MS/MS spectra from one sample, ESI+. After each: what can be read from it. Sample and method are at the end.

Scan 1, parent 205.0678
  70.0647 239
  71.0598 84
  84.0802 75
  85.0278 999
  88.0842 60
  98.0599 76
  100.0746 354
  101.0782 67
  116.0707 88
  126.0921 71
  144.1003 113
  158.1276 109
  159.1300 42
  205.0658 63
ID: By mass alone: 98.0599 C5H8NO+, 84.0802 C5H10N+, 71.0598 C3H7N2+, 70.0647 C4H8N+. Commonly read as 70.0647 (proline immonium), though other structures fit. Eluted at 17 s.

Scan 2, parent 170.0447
  67.0162 73
  70.0631 43
  85.0582 809
  94.0277 237 <C5H4NO+ loss of C2H4O3>
  95.0117 999 <C5H3O2+ loss of C2H5NO2>
  124.0758 41
ID: Tentative composition C7H8NO4+. This ion alone may not settle the call. Eluted at 41 s.

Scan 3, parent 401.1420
  132.0440 39
  137.0619 26
  148.1165 33
  199.0234 37
  205.0620 27
  207.1118 70
  211.0570 31
  223.0878 30
  225.0779 27
  225.1103 999 <C10H18NaO4+>
  226.1132 113
  227.0887 29
  227.1238 49
  401.1415 105 <C16H26NaO10+ precursor>
ID: Ion C16H26NaO10+, likely [M+Na]+ of C16H26O10; structure open. This ion alone may not settle the call. Eluted at 53 s.

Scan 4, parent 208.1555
  91.0542 140 <C7H7+>
  107.0590 133
  108.0672 54
  125.0713 81
  132.0433 39
  134.0829 44
  149.1070 999 <C9H13N2+ loss of CH5N3>
  150.1124 107
  160.0779 37
ID: Tentative composition C10H18N5+. This spectrum alone may not be enough to confirm it. Eluted at 83 s.

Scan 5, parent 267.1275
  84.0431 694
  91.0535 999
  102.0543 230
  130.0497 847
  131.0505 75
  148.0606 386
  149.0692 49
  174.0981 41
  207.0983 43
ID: By mass alone: 102.0543 C4H8NO2+. Eluted at 164 s.

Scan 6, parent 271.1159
  83.0849 157 <C6H11+>
  84.0442 51
  85.0276 999 <C4H5O2+>
  95.0863 89 <C7H11+>
  117.0695 58 <C9H9+>
  123.0811 82 <C8H11O+>
  129.0897 58
  130.0511 163
  131.0862 75 <C10H11+>
  144.1021 187
  147.0796 74 <C10H11O+>
  213.0459 61
  213.1113 230 <C11H17O4+ loss of H3NaO2>
  269.1332 61
ID: Tentative composition C11H20NaO6+. This spectrum alone may not be enough to confirm it. Eluted at 183 s.

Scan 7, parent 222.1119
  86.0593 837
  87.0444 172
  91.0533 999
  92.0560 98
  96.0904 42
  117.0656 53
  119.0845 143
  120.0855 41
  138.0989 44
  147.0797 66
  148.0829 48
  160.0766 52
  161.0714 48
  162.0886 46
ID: By mass alone: 87.0444 C4H7O2+, 86.0593 C4H8NO+. Eluted at 184 s.

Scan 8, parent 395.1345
  117.0703 97 <C9H9+>
  141.0182 111 <C6H5O4+>
  143.0875 48
  145.1020 397
  163.0756 279 <C10H11O2+>
  173.0964 161 <C12H13O+>
  177.1279 99 <C12H17O+>
  189.0903 90 <C12H13O2+>
  191.1073 999 <C12H15O2+>
  192.1103 136
  219.1012 263 <C13H15O3+>
  220.1058 65
  223.0737 52
  287.1210 75
ID: Tentative composition C19H23O9+. This scan alone may not settle the call. Eluted at 217 s.
Candidates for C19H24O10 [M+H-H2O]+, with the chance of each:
  0.25 CC(Cc1ccc(C(C)C(=O)OC2OC(C(=O)O)C(O)C(O)C2O)cc1)C(=O)O
  0.75 other

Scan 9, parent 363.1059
  91.0540 36
  95.0856 26
  107.0841 23
  117.0696 131 <C9H9+>
  131.0860 29
  135.1159 25
  141.0182 42 <C6H5O4+>
  159.1170 999 <C12H15+>
  160.1210 118
  161.0945 24
  180.1013 47
  199.1101 25
  205.1233 39
  251.2012 39
ID: Tentative composition C16H20NaO8+. Eluted at 224 s.

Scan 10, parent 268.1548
  117.0694 210 <C9H9+>
  121.0648 130 <C8H9O+>
  131.0863 69
  145.1014 999 <C11H13+>
  146.1057 91
  155.0836 94
  163.0730 69
  173.0957 727 <C12H13O+ loss of C2H9NO3>
  177.0923 638
  178.0940 98
  191.1074 367
  192.1102 70
  205.1231 342
  233.1172 223 <C14H17O3+ loss of H2O + NH3>
ID: Tentative composition C14H22NO4+. This ion alone may not settle the call. Eluted at 292 s.

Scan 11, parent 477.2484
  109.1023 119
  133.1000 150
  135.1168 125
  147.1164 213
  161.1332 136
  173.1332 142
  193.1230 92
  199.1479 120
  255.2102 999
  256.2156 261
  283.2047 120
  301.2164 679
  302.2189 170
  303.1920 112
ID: Mass differences fit C6H8O6 to 301.2164. By mass alone: 147.1164 C11H15+, 135.1168 C10H15+. Eluted at 294 s.

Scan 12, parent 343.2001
  85.0265 250 <C2H6NaO2+>
  93.0669 48
  95.0847 124 <C7H11+>
  121.1025 48
  144.1029 67
  148.0726 100 <C7H11NNaO+>
  199.1703 45
  218.1130 59
  283.1875 99
  284.1945 69
  343.1980 999 <C18H28N2NaO3+ precursor>
ID: Tentative composition C18H28N2NaO3+. Eluted at 308 s.

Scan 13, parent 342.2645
  85.0281 999 <C4H5O2+>
  98.9746 36
  105.0354 46
  121.1009 36
  144.1016 131 <C7H14NO2+>
  157.0522 68
  157.1019 40
  163.1461 41
  181.1568 73
  182.1624 56
  199.1709 65
  283.1927 200
  284.1954 102
  342.2639 282 <C19H36NO4+ precursor>
ID: The ion is C19H36NO4+. Likely class: Fatty Acyls. This scan alone may not settle the call. Eluted at 317 s.

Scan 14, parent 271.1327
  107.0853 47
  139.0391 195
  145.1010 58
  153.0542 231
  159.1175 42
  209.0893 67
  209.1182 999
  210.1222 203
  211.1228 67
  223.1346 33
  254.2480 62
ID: By mass alone: 153.0542 C8H9O3+, 145.1010 C11H13+, 139.0391 C7H7O3+. Eluted at 327 s.

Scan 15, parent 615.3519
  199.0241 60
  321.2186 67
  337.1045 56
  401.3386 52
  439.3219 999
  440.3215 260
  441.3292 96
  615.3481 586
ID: Tentative composition C33H52NaO9+. This ion alone may not settle the call. Eluted at 341 s.

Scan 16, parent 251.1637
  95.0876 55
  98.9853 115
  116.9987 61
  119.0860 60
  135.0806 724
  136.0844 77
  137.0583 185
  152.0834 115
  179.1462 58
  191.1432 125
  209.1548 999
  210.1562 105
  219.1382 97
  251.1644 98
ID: By mass alone: 135.0806 C9H11O+, 119.0860 C9H11+. Eluted at 363 s.

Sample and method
Sample origin: Homo sapiens
Instrument: maXis
Treatment: before probiotic supplement
Clinical group: pregnant
Method: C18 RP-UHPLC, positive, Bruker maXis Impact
Material: urine
Study: Seed - Probiotic Supplement During Pregnancy
Repository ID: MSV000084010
